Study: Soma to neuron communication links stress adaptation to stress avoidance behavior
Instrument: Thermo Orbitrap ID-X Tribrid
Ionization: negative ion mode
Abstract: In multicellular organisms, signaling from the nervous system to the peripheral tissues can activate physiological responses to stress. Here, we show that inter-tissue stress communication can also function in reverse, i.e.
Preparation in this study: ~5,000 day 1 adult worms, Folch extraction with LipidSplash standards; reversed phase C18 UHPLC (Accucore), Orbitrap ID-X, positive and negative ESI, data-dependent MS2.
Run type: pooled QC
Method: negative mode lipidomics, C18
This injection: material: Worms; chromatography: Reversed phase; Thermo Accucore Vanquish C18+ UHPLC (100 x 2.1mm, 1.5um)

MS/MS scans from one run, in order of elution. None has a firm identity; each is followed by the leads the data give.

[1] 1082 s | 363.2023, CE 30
55.0733 35
59.0139 100 C2H3O2-
107.0252 37
113.0604 49 C6H9O2-
281.2499 41
Annotation: Best ion formula, uncertain: C17H31O8-. The spectrum may be mixed.

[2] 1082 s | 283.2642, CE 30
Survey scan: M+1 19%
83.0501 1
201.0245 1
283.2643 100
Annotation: Best ion formula, uncertain: C18H35O2-. A better scan would help confirm this.

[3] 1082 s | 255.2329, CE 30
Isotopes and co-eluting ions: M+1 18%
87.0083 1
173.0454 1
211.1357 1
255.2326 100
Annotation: Best ion formula, uncertain: C16H31O2-. A better scan would help confirm this.

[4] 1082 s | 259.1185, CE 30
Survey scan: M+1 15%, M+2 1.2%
59.0140 41 C2H3O2-
87.0087 74 C3H3O3-
99.0453 27 C5H7O2-
259.1193 100 precursor
Annotation: Likely formula C11H18O4 ([M+HCOO]-, ion C12H19O6-).

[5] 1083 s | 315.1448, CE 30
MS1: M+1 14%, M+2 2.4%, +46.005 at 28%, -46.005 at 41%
59.0139 100 C2H3O2-
63.8925 18
87.0090 36 C3H3O3-
270.0384 23
315.1441 39 precursor
Annotation: Best ion formula, uncertain: C15H23O7-.

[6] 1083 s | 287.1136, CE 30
59.0138 100 C2H3O2-
87.0087 5 C3H3O3-
185.9640 4
203.9744 14
227.9735 20
228.9825 5
287.1139 7 precursor
Annotation: Best ion formula, uncertain: C13H19O7-. The spectrum may be mixed.

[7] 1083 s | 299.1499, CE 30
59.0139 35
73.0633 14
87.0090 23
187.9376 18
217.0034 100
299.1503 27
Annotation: The ion is C15H23O6-. This ion alone may not settle the call. The spectrum may be mixed.

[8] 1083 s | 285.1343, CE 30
59.0138 77 C2H3O2-
69.0385 31
95.9862 30 C4O3-•
121.0295 100 C7H5O2-
192.0692 29
Annotation: Best ion formula, uncertain: C14H21O6-. The spectrum may be mixed.

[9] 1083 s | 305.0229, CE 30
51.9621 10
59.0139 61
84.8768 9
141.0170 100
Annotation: Probably not a sample metabolite as such: salt cluster ion, C8H12O8Na3-. A better scan would help confirm this. The spectrum may be mixed.

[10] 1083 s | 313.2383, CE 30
57.0344 32 C3H5O-
59.0139 100 C2H3O2-
78.0800 32
91.0221 37
279.8379 25
297.1122 27
313.2383 74 precursor
Annotation: The ion is C18H33O4-. A better scan would help confirm this. The spectrum may be mixed.

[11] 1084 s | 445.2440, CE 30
59.0140 100 C2H3O2-
220.2269 22
276.8003 26
445.2459 50 precursor
Annotation: Best ion formula, uncertain: C22H37O9-. A better scan would help confirm this. The spectrum may be mixed.

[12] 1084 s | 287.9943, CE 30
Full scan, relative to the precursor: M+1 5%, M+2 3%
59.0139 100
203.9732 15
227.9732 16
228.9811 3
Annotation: Neutral losses: C2H4O2 to 227.9732. Tentative formulas, best first: C8H8N3O5P2- (score 0.62, explains 100%); C6H11NO8PS- (score 0.28, explains 100%). The first would be C8H9N3O5P2 as [M-H]-. Assuming C8H8N3O5P2-: fragment formulas: 227.9732 C6H4N3O3P2-, 203.9732 C4H4N3O3P2-, 59.0139 C2H3O2-.

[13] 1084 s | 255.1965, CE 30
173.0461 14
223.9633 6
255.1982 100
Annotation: Best ion formula, uncertain: C15H27O3-. A better scan would help confirm this. The spectrum may be mixed.

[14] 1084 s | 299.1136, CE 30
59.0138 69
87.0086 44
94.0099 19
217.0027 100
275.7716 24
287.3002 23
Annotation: Best ion formula, uncertain: C14H19O7-. A better scan would help confirm this. The spectrum may be mixed.

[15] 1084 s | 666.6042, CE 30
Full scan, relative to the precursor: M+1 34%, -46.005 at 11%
100.9337 39
192.9854 26
364.3555 32
382.3687 35 C24H48NO2-
424.3785 34 C26H50NO3-
534.8682 31
606.5842 100 C39H76NO3- (C2H4O2 lost)
Annotation: Best ion formula, uncertain: C41H80NO5-.

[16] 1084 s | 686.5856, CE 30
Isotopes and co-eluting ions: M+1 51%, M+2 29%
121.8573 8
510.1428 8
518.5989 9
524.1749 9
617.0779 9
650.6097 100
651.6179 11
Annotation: Reads as inorganic or metal-containing ion.

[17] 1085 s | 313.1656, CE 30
59.0139 100 C2H3O2-
87.0089 28 C3H3O3-
91.0221 59
Annotation: Best ion formula, uncertain: C16H25O6-. A better scan would help confirm this. The spectrum may be mixed.

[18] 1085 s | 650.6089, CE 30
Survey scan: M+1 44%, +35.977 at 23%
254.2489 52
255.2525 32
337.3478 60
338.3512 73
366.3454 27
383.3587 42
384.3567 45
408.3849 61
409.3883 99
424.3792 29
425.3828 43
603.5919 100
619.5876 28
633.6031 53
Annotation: The ion is C41H80NO4-.

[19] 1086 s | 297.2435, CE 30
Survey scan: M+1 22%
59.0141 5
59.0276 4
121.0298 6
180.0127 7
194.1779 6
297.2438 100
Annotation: The ion is C18H33O3-. A better scan would help confirm this.

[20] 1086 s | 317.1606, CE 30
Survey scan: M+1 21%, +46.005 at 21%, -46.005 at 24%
57.0346 25 C3H5O-
59.0138 100 C2H3O2-
87.0089 26 C3H3O3-
99.0454 42 C5H7O2-
100.8761 14
113.0608 14 C6H9O2-
191.9846 17
234.9781 16
257.1404 16 C13H21O5- (C2H4O2 lost)
317.1609 28 precursor
Annotation: Best ion formula, uncertain: C15H25O7-.

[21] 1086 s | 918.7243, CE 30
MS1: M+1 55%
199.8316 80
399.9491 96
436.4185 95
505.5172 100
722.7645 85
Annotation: Best ion formula, uncertain: C51H100NO12-. A better scan would help confirm this. Some main peaks are unassigned, so the spectrum may be mixed.

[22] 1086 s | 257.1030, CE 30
59.0140 46 C2H3O2-
87.0089 60 C3H3O3-
155.0722 61 C8H11O3-
213.1116 62
257.1057 100 precursor
Annotation: The ion is C12H17O6-. A better scan would help confirm this. The spectrum may be mixed.

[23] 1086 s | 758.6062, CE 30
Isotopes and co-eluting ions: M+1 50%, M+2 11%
281.2495 4 C18H33O2-
295.2641 100 C19H35O2-
296.2673 7
309.2802 9 C20H37O2-
462.3384 4
480.3467 8 C24H51NO6P-
758.6062 15 precursor
Annotation: Probably PE O-38:1, C43H86NO7P, as [M-H]-.

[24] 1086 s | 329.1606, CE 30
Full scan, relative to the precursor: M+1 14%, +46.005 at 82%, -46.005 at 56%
51.0152 26
59.0139 100 C2H3O2-
65.0951 24
143.0719 41 C7H11O3-
246.9405 25
329.1604 60 precursor
Annotation: The ion is C16H25O7-. A better scan would help confirm this.

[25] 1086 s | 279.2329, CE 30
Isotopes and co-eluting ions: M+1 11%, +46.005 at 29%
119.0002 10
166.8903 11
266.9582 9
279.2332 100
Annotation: Best ion formula, uncertain: C18H31O2-. This ion alone may not settle the call.

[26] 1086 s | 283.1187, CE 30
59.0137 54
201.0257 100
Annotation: Best ion formula, uncertain: C14H19O6-. A better scan would help confirm this. The spectrum may be mixed.

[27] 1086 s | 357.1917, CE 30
50.9067 39
59.0139 100 C2H3O2-
97.0651 39 C6H9O-
106.1267 45
357.1878 48 precursor
Annotation: Best ion formula, uncertain: C18H29O7-. The spectrum may be mixed.

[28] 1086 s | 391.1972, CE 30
59.0138 100 C2H3O2-
113.0607 21 C6H9O2-
116.0264 16
149.0773 15
188.1643 16
252.1861 16
Annotation: Best ion formula, uncertain: C18H31O9-. A better scan would help confirm this. The spectrum may be mixed.

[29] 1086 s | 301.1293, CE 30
59.0139 100 C2H3O2-
116.9315 25
121.0292 45 C7H5O2-
Annotation: Best ion formula, uncertain: C14H21O7-. The spectrum may be mixed.
